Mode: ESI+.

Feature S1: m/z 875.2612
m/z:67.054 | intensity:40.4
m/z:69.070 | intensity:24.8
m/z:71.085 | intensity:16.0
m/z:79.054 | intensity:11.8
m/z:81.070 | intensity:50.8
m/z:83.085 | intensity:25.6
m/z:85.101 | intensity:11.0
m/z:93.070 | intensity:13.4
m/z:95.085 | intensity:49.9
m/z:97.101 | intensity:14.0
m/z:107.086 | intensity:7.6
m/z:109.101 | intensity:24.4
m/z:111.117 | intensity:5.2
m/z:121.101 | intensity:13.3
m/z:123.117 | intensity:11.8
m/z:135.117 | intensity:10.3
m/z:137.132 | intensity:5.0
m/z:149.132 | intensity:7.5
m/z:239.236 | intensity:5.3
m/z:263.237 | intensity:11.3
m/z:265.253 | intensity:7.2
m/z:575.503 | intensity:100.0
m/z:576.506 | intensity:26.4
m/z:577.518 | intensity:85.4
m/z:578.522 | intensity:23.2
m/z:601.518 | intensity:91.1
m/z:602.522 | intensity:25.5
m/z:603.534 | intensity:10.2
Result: By mass alone: 149.132 C11H17+, 137.132 C10H17+, 135.117 C10H15+, 111.117 C8H15+, 109.101 C8H13+, 107.086 C8H11+, 97.101 C7H13+, 95.085 C7H11+, 93.070 C7H9+, 85.101 C6H13+, 83.085 C6H11+, 81.070 C6H9+, 79.054 C6H7+, 71.085 C5H11+, 69.070 C5H9+, 67.054 C5H7+. The spectrum may be mixed. Retention 604 s. CE 32.

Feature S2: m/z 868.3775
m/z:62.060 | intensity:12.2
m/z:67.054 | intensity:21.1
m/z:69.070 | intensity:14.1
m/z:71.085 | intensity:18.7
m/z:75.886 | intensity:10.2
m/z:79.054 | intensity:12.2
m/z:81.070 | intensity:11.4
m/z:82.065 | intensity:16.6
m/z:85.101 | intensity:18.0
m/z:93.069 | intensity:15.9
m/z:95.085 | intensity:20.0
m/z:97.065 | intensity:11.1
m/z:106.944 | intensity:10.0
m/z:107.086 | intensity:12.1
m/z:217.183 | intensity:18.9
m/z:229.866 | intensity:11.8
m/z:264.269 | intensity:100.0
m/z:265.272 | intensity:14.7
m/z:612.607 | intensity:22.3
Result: By mass alone: 107.086 C8H11+, 97.065 C6H9O+, 95.085 C7H11+, 93.069 C7H9+, 85.101 C6H13+, 82.065 C5H8N+, 81.070 C6H9+, 79.054 C6H7+, 71.085 C5H11+, 69.070 C5H9+, 67.054 C5H7+, 62.060 C2H8NO+. Retention 605 s. CE 32.

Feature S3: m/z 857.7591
m/z:67.054 | intensity:24.0 | assignment:C5H7+
m/z:69.070 | intensity:16.2 | assignment:C5H9+
m/z:71.085 | intensity:15.4 | assignment:C5H11+
m/z:79.054 | intensity:6.8 | assignment:C6H7+
m/z:81.070 | intensity:33.8 | assignment:C6H9+
m/z:83.085 | intensity:15.6 | assignment:C6H11+
m/z:85.101 | intensity:8.8 | assignment:C6H13+
m/z:91.054 | intensity:3.7 | assignment:C7H7+
m/z:93.070 | intensity:8.7 | assignment:C7H9+
m/z:95.085 | intensity:34.9 | assignment:C7H11+
m/z:97.101 | intensity:9.7 | assignment:C7H13+
m/z:105.070 | intensity:4.1 | assignment:C8H9+
m/z:107.085 | intensity:6.1 | assignment:C8H11+
m/z:109.101 | intensity:19.2 | assignment:C8H13+
m/z:121.101 | intensity:9.2
m/z:123.116 | intensity:8.3
m/z:135.116 | intensity:6.9 | assignment:C10H15+
m/z:137.132 | intensity:4.2 | assignment:C10H17+
m/z:149.132 | intensity:3.7 | assignment:C11H17+
m/z:313.273 | intensity:11.6 | assignment:C19H37O3+
m/z:527.481 | intensity:8.8 | assignment:C36H63O2+
m/z:545.491 | intensity:7.5 | assignment:C36H65O3+
m/z:575.503 | intensity:16.7 | assignment:C37H67O4+
m/z:577.518 | intensity:13.9 | assignment:C37H69O4+
m/z:601.518 | intensity:43.7 | assignment:C39H69O4+
m/z:602.521 | intensity:3.7
m/z:839.749 | intensity:10.2 | assignment:C55H99O5+ (H2O lost)
m/z:857.760 | intensity:100.0 | assignment:precursor
Result: Ion C55H101O6+, likely [M+H]+ of C55H100O6; structure open. Retention 605 s. CE 32.

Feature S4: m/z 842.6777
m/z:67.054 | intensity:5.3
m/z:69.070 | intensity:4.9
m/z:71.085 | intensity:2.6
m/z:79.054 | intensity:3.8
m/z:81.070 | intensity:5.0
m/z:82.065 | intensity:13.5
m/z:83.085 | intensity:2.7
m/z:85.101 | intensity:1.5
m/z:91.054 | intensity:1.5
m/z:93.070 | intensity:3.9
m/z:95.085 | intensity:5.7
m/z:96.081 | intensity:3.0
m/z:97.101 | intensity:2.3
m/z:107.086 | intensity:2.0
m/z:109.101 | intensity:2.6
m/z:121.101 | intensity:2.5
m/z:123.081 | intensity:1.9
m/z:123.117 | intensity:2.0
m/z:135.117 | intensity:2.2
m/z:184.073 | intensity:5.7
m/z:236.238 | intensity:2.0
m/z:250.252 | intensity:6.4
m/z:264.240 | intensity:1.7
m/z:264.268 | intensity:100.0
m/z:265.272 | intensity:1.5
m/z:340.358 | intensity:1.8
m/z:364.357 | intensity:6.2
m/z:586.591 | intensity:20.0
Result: By mass alone: 95.085 C7H11+, 82.065 C5H8N+, 67.054 C5H7+. Retention 607 s. CE 32.

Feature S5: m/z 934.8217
m/z:67.054 | intensity:11.7 | assignment:C5H7+
m/z:69.070 | intensity:26.9 | assignment:C5H9+
m/z:71.085 | intensity:21.3 | assignment:C5H11+
m/z:79.054 | intensity:7.0 | assignment:C6H7+
m/z:81.070 | intensity:14.7 | assignment:C6H9+
m/z:83.085 | intensity:22.7 | assignment:C6H11+
m/z:85.101 | intensity:15.9 | assignment:C6H13+
m/z:91.054 | intensity:6.8 | assignment:C7H7+
m/z:93.070 | intensity:7.4 | assignment:C7H9+
m/z:95.085 | intensity:14.4 | assignment:C7H11+
m/z:97.101 | intensity:18.4 | assignment:C7H13+
m/z:107.085 | intensity:5.2 | assignment:C8H11+
m/z:109.101 | intensity:7.6 | assignment:C8H13+
m/z:111.117 | intensity:8.2 | assignment:C8H15+
m/z:119.085 | intensity:4.6 | assignment:C9H11+
m/z:121.101 | intensity:6.3
m/z:131.085 | intensity:4.8 | assignment:C10H11+
m/z:135.117 | intensity:4.6 | assignment:C10H15+
m/z:293.226 | intensity:5.2 | assignment:C22H29+
m/z:311.236 | intensity:10.1 | assignment:C22H31O+
m/z:589.555 | intensity:100.0 | assignment:C39H73O3+
m/z:590.560 | intensity:6.1
m/z:613.556 | intensity:7.7 | assignment:C41H73O3+
m/z:635.539 | intensity:16.3 | assignment:C43H71O3+
m/z:637.555 | intensity:7.8 | assignment:C43H73O3+
m/z:649.520 | intensity:9.3 | assignment:C43H69O4+
m/z:651.534 | intensity:7.3 | assignment:C43H71O4+
m/z:917.793 | intensity:7.5 | assignment:C61H105O5+ (NH3 lost)
Result: Best ion formula, uncertain: C61H108NO5+. Retention 608 s. CE 32.

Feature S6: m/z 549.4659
m/z:55.054 | intensity:25.7 | assignment:C4H7+
m/z:57.070 | intensity:41.8 | assignment:C4H9+
m/z:67.054 | intensity:34.0 | assignment:C5H7+
m/z:69.070 | intensity:42.6 | assignment:C5H9+
m/z:71.085 | intensity:31.3 | assignment:C5H11+
m/z:79.054 | intensity:14.3 | assignment:C6H7+
m/z:81.070 | intensity:55.9 | assignment:C6H9+
m/z:83.085 | intensity:33.0 | assignment:C6H11+
m/z:85.101 | intensity:18.4 | assignment:C6H13+
m/z:93.070 | intensity:15.6 | assignment:C7H9+
m/z:95.085 | intensity:63.8 | assignment:C7H11+
m/z:97.101 | intensity:17.3 | assignment:C7H13+
m/z:105.070 | intensity:17.7 | assignment:C8H9+
m/z:107.085 | intensity:15.2 | assignment:C8H11+
m/z:109.101 | intensity:31.3 | assignment:C8H13+
m/z:119.085 | intensity:12.6 | assignment:C9H11+
m/z:121.101 | intensity:23.9
m/z:123.117 | intensity:39.0
m/z:135.116 | intensity:19.0 | assignment:C10H15+
m/z:145.101 | intensity:62.3 | assignment:C11H13+
m/z:157.101 | intensity:24.2 | assignment:C12H13+
m/z:159.117 | intensity:12.5 | assignment:C12H15+
m/z:169.101 | intensity:24.2 | assignment:C13H13+
m/z:171.116 | intensity:13.0 | assignment:C13H15+
m/z:183.116 | intensity:16.6 | assignment:C14H15+
m/z:197.132 | intensity:21.6 | assignment:C15H17+
m/z:211.148 | intensity:47.8 | assignment:C16H19+
m/z:267.211 | intensity:100.0 | assignment:C20H27+
Result: Best ion formula, uncertain: C38H61O2+. Retention 608 s. CE 32.

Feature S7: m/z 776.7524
m/z:55.054 | intensity:6.1 | assignment:C4H7+
m/z:57.070 | intensity:8.2 | assignment:C4H9+
m/z:67.054 | intensity:4.7 | assignment:C5H7+
m/z:69.070 | intensity:8.6 | assignment:C5H9+
m/z:70.065 | intensity:1.5
m/z:71.085 | intensity:5.0 | assignment:C5H11+
m/z:73.028 | intensity:2.3 | assignment:C3H5O2+
m/z:81.070 | intensity:4.9 | assignment:C6H9+
m/z:83.085 | intensity:5.8 | assignment:C6H11+
m/z:85.101 | intensity:2.4 | assignment:C6H13+
m/z:88.076 | intensity:1.9
m/z:93.069 | intensity:1.5
m/z:95.085 | intensity:6.4 | assignment:C7H11+
m/z:97.101 | intensity:2.9 | assignment:C7H13+
m/z:99.044 | intensity:1.6
m/z:109.101 | intensity:2.0
m/z:256.263 | intensity:3.2 | assignment:C16H34NO+
m/z:281.247 | intensity:7.7 | assignment:C18H33O2+
m/z:283.263 | intensity:51.1 | assignment:C18H35O2+
m/z:284.265 | intensity:1.7
m/z:309.278 | intensity:37.6 | assignment:C20H37O2+
m/z:311.294 | intensity:11.5 | assignment:C20H39O2+
m/z:323.294 | intensity:4.4 | assignment:C21H39O2+
m/z:492.477 | intensity:3.4 | assignment:C32H62NO2+
m/z:494.492 | intensity:16.2 | assignment:C32H64NO2+
m/z:520.507 | intensity:13.6 | assignment:C34H66NO2+
m/z:522.523 | intensity:2.8 | assignment:C34H68NO2+
m/z:776.750 | intensity:100.0 | assignment:precursor
Result: Best ion formula, uncertain: C50H98NO4+. A better scan would help confirm this. Retention 611 s. CE 32.

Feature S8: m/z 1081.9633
m/z:86.096 | intensity:16.3 | assignment:C5H12N+
m/z:98.984 | intensity:1.8
m/z:104.107 | intensity:1.4
m/z:125.000 | intensity:10.8 | assignment:C2H6O4P+
m/z:184.073 | intensity:100.0 | assignment:C5H15NO4P+
m/z:797.691 | intensity:2.7
m/z:1081.955 | intensity:16.3 | assignment:precursor
Result: Best ion formula, uncertain: C65H130N2O7P+. Retention 611 s. CE 32.

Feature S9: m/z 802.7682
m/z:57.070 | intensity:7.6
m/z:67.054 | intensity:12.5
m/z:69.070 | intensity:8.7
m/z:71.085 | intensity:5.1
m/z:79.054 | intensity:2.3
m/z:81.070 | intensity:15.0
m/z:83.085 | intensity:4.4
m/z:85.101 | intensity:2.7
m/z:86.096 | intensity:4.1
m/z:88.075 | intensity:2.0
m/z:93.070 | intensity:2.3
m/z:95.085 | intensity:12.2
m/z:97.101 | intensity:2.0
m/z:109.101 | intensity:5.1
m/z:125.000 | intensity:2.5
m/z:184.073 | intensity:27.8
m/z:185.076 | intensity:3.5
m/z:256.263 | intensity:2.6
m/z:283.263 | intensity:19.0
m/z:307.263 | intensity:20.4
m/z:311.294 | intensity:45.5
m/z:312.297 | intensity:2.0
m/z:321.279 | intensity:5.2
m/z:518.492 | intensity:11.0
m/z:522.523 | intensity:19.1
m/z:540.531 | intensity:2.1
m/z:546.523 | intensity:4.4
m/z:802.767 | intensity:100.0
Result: By mass alone: 109.101 C8H13+, 95.085 C7H11+, 93.070 C7H9+, 86.096 C5H12N+, 85.101 C6H13+, 83.085 C6H11+, 81.070 C6H9+, 79.054 C6H7+, 71.085 C5H11+, 69.070 C5H9+, 67.054 C5H7+, 57.070 C4H9+. Retention 612 s. CE 32.

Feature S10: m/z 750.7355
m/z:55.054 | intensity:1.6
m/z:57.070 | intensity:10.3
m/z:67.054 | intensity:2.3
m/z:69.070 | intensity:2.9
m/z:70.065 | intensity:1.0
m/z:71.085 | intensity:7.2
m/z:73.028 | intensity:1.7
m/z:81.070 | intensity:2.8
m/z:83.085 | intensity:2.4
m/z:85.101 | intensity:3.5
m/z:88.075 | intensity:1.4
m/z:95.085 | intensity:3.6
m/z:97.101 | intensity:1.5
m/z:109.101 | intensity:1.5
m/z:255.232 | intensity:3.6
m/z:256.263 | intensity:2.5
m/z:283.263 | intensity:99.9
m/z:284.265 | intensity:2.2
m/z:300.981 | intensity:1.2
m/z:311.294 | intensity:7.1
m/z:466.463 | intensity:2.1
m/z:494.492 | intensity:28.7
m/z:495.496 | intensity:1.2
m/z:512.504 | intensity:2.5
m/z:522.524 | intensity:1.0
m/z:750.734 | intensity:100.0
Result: Candidate ion formulas, none certain: C48H96NO4+, score 0.75. Under C48H96NO4+: assigned ions: 494.492 C32H64NO2+, 311.294 C20H39O2+, 283.263 C18H35O2+, 71.085 C5H11+, 57.070 C4H9+. Retention 612 s. CE 32.

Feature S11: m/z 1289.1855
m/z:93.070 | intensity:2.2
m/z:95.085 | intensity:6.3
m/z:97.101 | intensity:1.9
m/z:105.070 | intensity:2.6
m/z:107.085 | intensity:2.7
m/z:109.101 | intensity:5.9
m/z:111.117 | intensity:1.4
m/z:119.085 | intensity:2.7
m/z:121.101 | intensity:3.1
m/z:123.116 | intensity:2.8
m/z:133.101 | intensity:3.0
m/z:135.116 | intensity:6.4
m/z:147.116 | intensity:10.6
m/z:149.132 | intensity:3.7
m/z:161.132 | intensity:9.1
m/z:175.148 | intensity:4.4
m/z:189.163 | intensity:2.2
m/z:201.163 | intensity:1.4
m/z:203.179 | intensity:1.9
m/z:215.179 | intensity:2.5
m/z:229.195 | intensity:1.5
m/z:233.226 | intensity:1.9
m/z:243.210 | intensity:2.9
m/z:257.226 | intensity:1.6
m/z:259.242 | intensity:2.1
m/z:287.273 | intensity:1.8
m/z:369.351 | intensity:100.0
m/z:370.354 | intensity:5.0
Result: By mass alone: 161.132 C12H17+, 147.116 C11H15+, 135.116 C10H15+, 109.101 C8H13+, 95.085 C7H11+. Retention 615 s. CE 32.

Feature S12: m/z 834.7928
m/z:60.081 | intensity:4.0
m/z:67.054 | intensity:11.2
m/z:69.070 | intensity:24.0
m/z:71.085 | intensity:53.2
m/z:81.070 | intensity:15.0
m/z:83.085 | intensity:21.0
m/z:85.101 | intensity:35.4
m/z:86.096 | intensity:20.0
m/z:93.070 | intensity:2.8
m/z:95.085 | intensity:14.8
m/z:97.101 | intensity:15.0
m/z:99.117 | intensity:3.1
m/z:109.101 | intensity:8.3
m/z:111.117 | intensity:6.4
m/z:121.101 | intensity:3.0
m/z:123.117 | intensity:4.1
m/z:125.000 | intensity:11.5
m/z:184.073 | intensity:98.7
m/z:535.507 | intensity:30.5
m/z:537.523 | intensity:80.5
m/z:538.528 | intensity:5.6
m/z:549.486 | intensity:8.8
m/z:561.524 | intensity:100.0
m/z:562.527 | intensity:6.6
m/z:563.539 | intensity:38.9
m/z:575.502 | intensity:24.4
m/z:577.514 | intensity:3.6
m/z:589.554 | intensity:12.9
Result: By mass alone: 111.117 C8H15+, 109.101 C8H13+, 97.101 C7H13+, 95.085 C7H11+, 86.096 C5H12N+, 85.101 C6H13+, 83.085 C6H11+, 81.070 C6H9+, 71.085 C5H11+, 69.070 C5H9+, 67.054 C5H7+. Retention 615 s. CE 32.

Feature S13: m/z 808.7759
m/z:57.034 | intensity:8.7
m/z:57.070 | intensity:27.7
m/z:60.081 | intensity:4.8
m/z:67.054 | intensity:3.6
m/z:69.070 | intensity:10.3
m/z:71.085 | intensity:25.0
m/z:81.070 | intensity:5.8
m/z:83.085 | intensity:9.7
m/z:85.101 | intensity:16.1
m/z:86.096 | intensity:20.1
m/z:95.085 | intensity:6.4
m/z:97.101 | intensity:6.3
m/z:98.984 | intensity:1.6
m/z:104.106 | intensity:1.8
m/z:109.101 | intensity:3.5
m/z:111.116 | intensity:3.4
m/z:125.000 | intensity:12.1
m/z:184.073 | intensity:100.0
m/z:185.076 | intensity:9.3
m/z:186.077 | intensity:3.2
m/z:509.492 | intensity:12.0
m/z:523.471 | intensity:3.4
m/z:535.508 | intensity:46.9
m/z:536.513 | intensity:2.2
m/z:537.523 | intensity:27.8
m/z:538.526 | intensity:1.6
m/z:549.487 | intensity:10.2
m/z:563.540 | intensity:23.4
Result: By mass alone: 97.101 C7H13+, 95.085 C7H11+, 86.096 C5H12N+, 85.101 C6H13+, 83.085 C6H11+, 81.070 C6H9+, 71.085 C5H11+, 69.070 C5H9+, 57.070 C4H9+, 57.034 C3H5O+. Retention 616 s. CE 32.

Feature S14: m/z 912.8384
m/z:67.054 | intensity:13.7 | assignment:C5H7+
m/z:69.070 | intensity:20.9 | assignment:C5H9+
m/z:71.085 | intensity:60.4 | assignment:C5H11+
m/z:79.054 | intensity:6.3 | assignment:C6H7+
m/z:81.070 | intensity:16.9 | assignment:C6H9+
m/z:83.085 | intensity:19.4 | assignment:C6H11+
m/z:85.101 | intensity:39.9 | assignment:C6H13+
m/z:91.054 | intensity:8.6 | assignment:C7H7+
m/z:93.070 | intensity:8.1 | assignment:C7H9+
m/z:95.085 | intensity:18.1 | assignment:C7H11+
m/z:97.101 | intensity:15.3 | assignment:C7H13+
m/z:105.070 | intensity:5.9 | assignment:C8H9+
m/z:109.101 | intensity:8.9 | assignment:C8H13+
m/z:121.101 | intensity:7.4
m/z:315.268 | intensity:11.5 | assignment:C22H35O+
m/z:563.539 | intensity:100.0 | assignment:C37H71O3+
m/z:564.541 | intensity:6.9
m/z:565.555 | intensity:33.0 | assignment:C37H73O3+
m/z:566.558 | intensity:14.7
m/z:567.562 | intensity:9.5
m/z:589.557 | intensity:7.5 | assignment:C39H73O3+
m/z:591.572 | intensity:7.5 | assignment:C39H75O3+
m/z:611.540 | intensity:9.5 | assignment:C41H71O3+
m/z:613.556 | intensity:37.8 | assignment:C41H73O3+
m/z:627.534 | intensity:8.0 | assignment:C41H71O4+
m/z:639.571 | intensity:24.4 | assignment:C43H75O3+
m/z:653.550 | intensity:17.3
m/z:895.810 | intensity:17.8 | assignment:C59H107O5+ (NH3 lost)
Result: Ion C59H110NO5+, likely [M+NH4]+ of C59H106O5; structure open. A better scan would help confirm this. Retention 617 s. CE 32.

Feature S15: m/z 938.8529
m/z:67.054 | intensity:17.0 | assignment:C5H7+
m/z:69.070 | intensity:29.8 | assignment:C5H9+
m/z:71.085 | intensity:57.0 | assignment:C5H11+
m/z:79.054 | intensity:9.0 | assignment:C6H7+
m/z:81.070 | intensity:19.7 | assignment:C6H9+
m/z:83.085 | intensity:25.9 | assignment:C6H11+
m/z:85.101 | intensity:39.1 | assignment:C6H13+
m/z:91.054 | intensity:9.9 | assignment:C7H7+
m/z:93.070 | intensity:9.2 | assignment:C7H9+
m/z:95.085 | intensity:16.6 | assignment:C7H11+
m/z:97.101 | intensity:20.0 | assignment:C7H13+
m/z:107.085 | intensity:7.1 | assignment:C8H11+
m/z:109.101 | intensity:10.9 | assignment:C8H13+
m/z:111.117 | intensity:7.2 | assignment:C8H15+
m/z:121.101 | intensity:8.3
m/z:135.116 | intensity:6.9 | assignment:C10H15+
m/z:313.251 | intensity:11.7 | assignment:C22H33O+
m/z:563.540 | intensity:13.6 | assignment:C37H71O3+
m/z:589.555 | intensity:30.5 | assignment:C39H73O3+
m/z:591.570 | intensity:100.0 | assignment:C39H75O3+
m/z:592.573 | intensity:12.0
m/z:611.539 | intensity:10.4 | assignment:C41H71O3+
m/z:617.591 | intensity:9.8
m/z:637.555 | intensity:9.2 | assignment:C43H73O3+
m/z:639.571 | intensity:40.6 | assignment:C43H75O3+
m/z:651.533 | intensity:13.5
m/z:653.548 | intensity:10.0 | assignment:C43H73O4+
m/z:921.827 | intensity:22.1 | assignment:C61H109O5+ (NH3 lost)
Result: Best ion formula, uncertain: C61H112NO5+. Retention 617 s. CE 32.

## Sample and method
Organism or sample type: Mus musculus
Acquired on: Thermo Q Exactive HF hybrid Orbitrap
This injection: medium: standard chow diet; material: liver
Dataset: Untargeted lipidomics of WT and Cyp2c44(-/-) mice liver.
Accession: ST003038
